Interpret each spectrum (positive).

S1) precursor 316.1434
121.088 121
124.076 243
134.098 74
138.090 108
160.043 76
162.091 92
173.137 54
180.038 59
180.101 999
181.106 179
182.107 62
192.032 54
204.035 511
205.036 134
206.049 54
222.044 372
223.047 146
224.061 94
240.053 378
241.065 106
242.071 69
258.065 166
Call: Reads as calcium adduct ion (CaC13H26NO5+). Confidence 0.51. RT 339 s.

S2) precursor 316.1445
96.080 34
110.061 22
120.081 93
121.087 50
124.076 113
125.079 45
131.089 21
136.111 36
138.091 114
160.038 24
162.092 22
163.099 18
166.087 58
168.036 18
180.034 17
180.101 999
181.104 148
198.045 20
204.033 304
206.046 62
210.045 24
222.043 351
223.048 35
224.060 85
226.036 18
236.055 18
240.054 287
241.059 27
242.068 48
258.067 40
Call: Reads as calcium adduct ion (CaC13H26NO5+). Confidence 0.51. RT 341 s.

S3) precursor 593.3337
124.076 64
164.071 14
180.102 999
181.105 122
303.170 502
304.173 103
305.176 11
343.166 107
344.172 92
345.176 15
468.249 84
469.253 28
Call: Fragment formulas: 468.249 C26H34N3O5+, 343.166 C19H23N2O4+, 303.170 C17H23N2O3+, 180.102 C10H14NO2+. Tentatively Urobilinogen, CCC1=C(C)C(Cc2[nH]c(Cc3[nH]c(CC4NC(=O)C(C)=C4CC)c(C)c3CCC(=O)O)c(CCC(=O)O)c2C)NC1=O (C33H44N4O6, [M+H]+). Confidence 0.65. RT 342 s.
Structure candidates for C33H44N4O6 [M+H]+, most likely first: Urobilinogen, CCC1=C(C)C(Cc2[nH]c(Cc3[nH]c(CC4NC(=O)C(C)=C4CC)c(C)c3CCC(=O)O)c(CCC(=O)O)c2C)NC1=O, p=0.65 | CCC1=C(C)C(Cc2[nH]c(Cc3[nH]c(CC4NC(=O)C(CC)=C4C)c(C)c3CCC(=O)O)c(CCC(=O)O)c2C)NC1=O, p=0.06 | other, p=0.29

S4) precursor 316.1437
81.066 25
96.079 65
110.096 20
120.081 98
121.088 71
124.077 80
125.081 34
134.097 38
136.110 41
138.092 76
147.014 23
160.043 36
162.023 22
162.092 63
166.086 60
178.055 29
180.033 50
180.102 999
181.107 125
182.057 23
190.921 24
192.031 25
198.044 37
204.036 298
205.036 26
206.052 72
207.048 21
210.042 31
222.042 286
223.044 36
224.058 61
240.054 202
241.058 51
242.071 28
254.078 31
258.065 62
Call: Reads as calcium adduct ion (CaC13H26NO5+). Confidence 0.51. RT 343 s.

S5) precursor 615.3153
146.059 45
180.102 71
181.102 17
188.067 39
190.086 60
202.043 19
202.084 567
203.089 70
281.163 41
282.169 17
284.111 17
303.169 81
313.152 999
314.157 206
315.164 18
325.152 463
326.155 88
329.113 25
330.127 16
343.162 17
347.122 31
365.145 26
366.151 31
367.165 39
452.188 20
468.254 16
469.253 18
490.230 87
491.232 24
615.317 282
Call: Assigned ions: 313.152 C16H22N2NaO3+, 202.084 C10H13NNaO2+. Likely Urobilinogen, CCC1=C(C)C(Cc2[nH]c(Cc3[nH]c(CC4NC(=O)C(C)=C4CC)c(C)c3CCC(=O)O)c(CCC(=O)O)c2C)NC1=O (C33H44N4O6, [M+Na]+). Confidence 0.71. RT 343 s.
Structure candidates for C33H44N4O6 [M+Na]+, most likely first: Urobilinogen, CCC1=C(C)C(Cc2[nH]c(Cc3[nH]c(CC4NC(=O)C(C)=C4CC)c(C)c3CCC(=O)O)c(CCC(=O)O)c2C)NC1=O, p=0.71 | CCC1=C(C)C(Cc2[nH]c(Cc3[nH]c(CC4NC(=O)C(CC)=C4C)c(C)c3CCC(=O)O)c(CCC(=O)O)c2C)NC1=O, p=0.08 | other, p=0.21

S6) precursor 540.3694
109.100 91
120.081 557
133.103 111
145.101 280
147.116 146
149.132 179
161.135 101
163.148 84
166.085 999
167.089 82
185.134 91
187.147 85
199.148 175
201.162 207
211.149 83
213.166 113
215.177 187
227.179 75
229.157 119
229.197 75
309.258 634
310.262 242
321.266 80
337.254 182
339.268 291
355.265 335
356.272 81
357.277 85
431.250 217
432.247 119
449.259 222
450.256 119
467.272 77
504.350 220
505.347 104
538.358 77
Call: [M+H]+ of C33H49NO5; probably Phe-DCA, CC(CCC(=O)NC(Cc1ccccc1)C(=O)O)C1CCC2C3CCC4CC(O)CCC4(C)C3CC(O)C12C or a near isomer. A better scan would help confirm this. Confidence 0.85. RT 376 s.
Structure candidates for C33H49NO5 [M+H]+, most likely first: Phe-DCA, CC(CCC(=O)NC(Cc1ccccc1)C(=O)O)C1CCC2C3CCC4CC(O)CCC4(C)C3CC(O)C12C, p=0.29 | Phenylalanine conjugated chenodeoxycholic acid, CC(CCC(=O)NC(Cc1ccccc1)C(=O)O)C1CCC2C3C(O)CC4CC(O)CCC4(C)C3CCC12C, p=0.07 | other, p=0.64

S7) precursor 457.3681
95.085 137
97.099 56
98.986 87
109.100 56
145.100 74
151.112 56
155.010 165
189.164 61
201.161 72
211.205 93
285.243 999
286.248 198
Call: Fragments: 211.205 C14H27O+, 189.164 C14H21+, 151.112 C10H15O+, 109.100 C8H13+, 95.085 C7H11+. Tentative composition C30H49O3+. RT 391 s.

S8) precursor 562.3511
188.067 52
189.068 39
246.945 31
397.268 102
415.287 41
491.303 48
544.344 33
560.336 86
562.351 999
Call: The ion is C33H49NNaO5+. RT 397 s.

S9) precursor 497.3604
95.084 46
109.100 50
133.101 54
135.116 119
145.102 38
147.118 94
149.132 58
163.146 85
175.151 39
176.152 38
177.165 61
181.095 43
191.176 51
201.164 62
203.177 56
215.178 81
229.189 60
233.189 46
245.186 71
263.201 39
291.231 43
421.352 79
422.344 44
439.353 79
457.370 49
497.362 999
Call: Peaks explained: 439.353 C28H48NaO2+, 201.164 C15H21+, 135.116 C10H15+. Tentative composition C30H50NaO4+. Confidence 0.80. RT 403 s.

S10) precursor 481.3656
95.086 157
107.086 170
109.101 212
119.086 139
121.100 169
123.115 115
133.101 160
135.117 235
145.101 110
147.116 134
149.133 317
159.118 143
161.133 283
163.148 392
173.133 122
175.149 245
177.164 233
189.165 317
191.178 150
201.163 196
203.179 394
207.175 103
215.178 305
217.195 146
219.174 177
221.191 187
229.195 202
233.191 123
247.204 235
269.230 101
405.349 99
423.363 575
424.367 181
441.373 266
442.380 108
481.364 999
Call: Main product ions: 423.363 C30H47O+, 203.179 C15H23+. C30H50NaO3+; most likely C30H50O3 as [M+Na]+. No structure assigned. Confidence 0.87. RT 452 s.

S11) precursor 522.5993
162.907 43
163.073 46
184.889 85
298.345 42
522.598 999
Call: Tentative composition C36H76N+. A better scan would help confirm this. RT 562 s.

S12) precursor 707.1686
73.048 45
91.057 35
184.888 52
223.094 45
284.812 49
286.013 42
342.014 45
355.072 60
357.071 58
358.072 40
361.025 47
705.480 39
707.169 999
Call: Reads as siloxane background ion. A better scan would help confirm this. Confidence 0.93. RT 581 s.

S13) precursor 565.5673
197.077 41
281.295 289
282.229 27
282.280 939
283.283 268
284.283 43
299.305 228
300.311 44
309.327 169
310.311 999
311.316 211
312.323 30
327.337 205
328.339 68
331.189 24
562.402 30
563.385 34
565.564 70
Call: The ion is C36H73N2O2+. Confidence 1.00. RT 608 s.

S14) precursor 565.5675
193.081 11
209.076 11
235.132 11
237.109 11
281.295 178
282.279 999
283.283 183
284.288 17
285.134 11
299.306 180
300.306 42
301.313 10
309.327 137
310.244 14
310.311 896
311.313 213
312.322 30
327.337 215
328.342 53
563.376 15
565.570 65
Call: [M+H]+ of C36H72N2O2; probably N-[2-(hexadecanoylamino)ethyl]octadecanamide, CCCCCCCCCCCCCCCCCC(=O)NCCNC(=O)CCCCCCCCCCCCCCC or a near isomer. Class: Fatty Acyls. Confidence 0.73. RT 611 s.
Structure candidates for C36H72N2O2 [M+H]+, most likely first: N-[2-(hexadecanoylamino)ethyl]octadecanamide, CCCCCCCCCCCCCCCCCC(=O)NCCNC(=O)CCCCCCCCCCCCCCC, p=0.73 | other, p=0.27

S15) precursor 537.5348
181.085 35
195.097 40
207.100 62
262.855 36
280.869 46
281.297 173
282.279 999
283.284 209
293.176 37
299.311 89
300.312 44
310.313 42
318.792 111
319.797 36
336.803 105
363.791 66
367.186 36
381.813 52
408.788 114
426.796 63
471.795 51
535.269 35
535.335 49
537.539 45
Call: [M+H]+ of C34H68N2O2; a weak lead is N-[2-(hexadecanoylamino)ethyl]hexadecanamide, CCCCCCCCCCCCCCCC(=O)NCCNC(=O)CCCCCCCCCCCCCCC or something close to it. Confidence 0.63. RT 613 s.
Structure candidates for C34H68N2O2 [M+H]+, most likely first: N-[2-(hexadecanoylamino)ethyl]hexadecanamide, CCCCCCCCCCCCCCCC(=O)NCCNC(=O)CCCCCCCCCCCCCCC, p=0.63 | other, p=0.37

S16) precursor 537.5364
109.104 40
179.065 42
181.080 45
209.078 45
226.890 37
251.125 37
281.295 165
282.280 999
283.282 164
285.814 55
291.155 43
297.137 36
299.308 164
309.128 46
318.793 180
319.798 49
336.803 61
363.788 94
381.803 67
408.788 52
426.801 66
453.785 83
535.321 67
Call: Fragments: 282.280 C18H36NO+, 281.295 C18H37N2+. [M+H]+ of C34H68N2O2; a weak lead is N-[2-(hexadecanoylamino)ethyl]hexadecanamide, CCCCCCCCCCCCCCCC(=O)NCCNC(=O)CCCCCCCCCCCCCCC or something close to it. Confidence 0.63. RT 616 s.
Structure candidates for C34H68N2O2 [M+H]+, most likely first: N-[2-(hexadecanoylamino)ethyl]hexadecanamide, CCCCCCCCCCCCCCCC(=O)NCCNC(=O)CCCCCCCCCCCCCCC, p=0.63 | other, p=0.37

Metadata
Organism: Acinonyx jubatus
Instrument: maXis
Preparation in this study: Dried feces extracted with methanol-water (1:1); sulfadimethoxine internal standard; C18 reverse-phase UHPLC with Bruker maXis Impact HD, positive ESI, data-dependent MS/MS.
Treatment: diet change to new meat diet
Material: feces
Health: healthy
Method: C18 positive ESI maXis
Time: Pre-transition
Project: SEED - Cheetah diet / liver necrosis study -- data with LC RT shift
Tags: cheetah, liver, diet, food, fecal, retention time shift
